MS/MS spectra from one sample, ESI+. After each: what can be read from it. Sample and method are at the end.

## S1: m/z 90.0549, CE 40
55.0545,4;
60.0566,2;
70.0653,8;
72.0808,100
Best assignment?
Composition C3H8NO2+; not identified further. Much of the strong signal is not assigned to this ion. It comes off at 878 s.

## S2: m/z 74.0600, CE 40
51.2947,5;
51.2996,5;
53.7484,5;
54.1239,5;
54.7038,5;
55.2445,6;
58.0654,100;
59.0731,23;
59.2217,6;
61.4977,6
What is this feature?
Composition C3H8NO+; not identified further. It comes off at 879 s.

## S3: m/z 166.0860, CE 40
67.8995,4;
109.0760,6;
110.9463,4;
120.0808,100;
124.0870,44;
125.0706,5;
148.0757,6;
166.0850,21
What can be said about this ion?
[M+H]+ of C9H11NO2; best candidate, uncertain: Phenylalanine, NC(Cc1ccccc1)C(=O)O. (p = 0.65). It comes off at 884 s.
Possible structures for C9H11NO2 [M+H]+ (probability): Phenylalanine, NC(Cc1ccccc1)C(=O)O (65%); none of these (35%)
Peaks: m/z 120.0808 C8H10N+; m/z 148.0757 C9H10NO+; m/z 166.0850 precursor

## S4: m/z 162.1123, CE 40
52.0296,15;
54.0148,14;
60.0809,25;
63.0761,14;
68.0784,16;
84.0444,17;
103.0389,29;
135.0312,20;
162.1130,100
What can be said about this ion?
Composition C7H16NO3+; not identified further. The spectrum may be mixed. It comes off at 886 s.

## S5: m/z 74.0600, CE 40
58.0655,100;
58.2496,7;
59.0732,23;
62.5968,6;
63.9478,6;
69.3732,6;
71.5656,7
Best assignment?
Composition C3H8NO+; not identified further. It comes off at 892 s.

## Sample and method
Source: Mus musculus
MS platform: Thermo Q Exactive Orbitrap
Study design: Tests whether myeloid arginase-1 activity drives arginine depletion in the pancreatic tumor microenvironment. Orthotopic pancreatic tumors were grown in myeloid Arg1 knockout mice versus floxed controls, or in mice given the arginase inhibitor CB-1158 versus vehicle. Amino acids in tumor interstitial fluid were measured.
Sample: genotype: myeloid Arg1 knockout (LysM-Cre; Arg1fl/fl); material: tumor interstitial fluid (pancreatic ductal adenocarcinoma); chromatography: HILIC; XBridge Amide (100 x 4.6mm,3.5um)
Data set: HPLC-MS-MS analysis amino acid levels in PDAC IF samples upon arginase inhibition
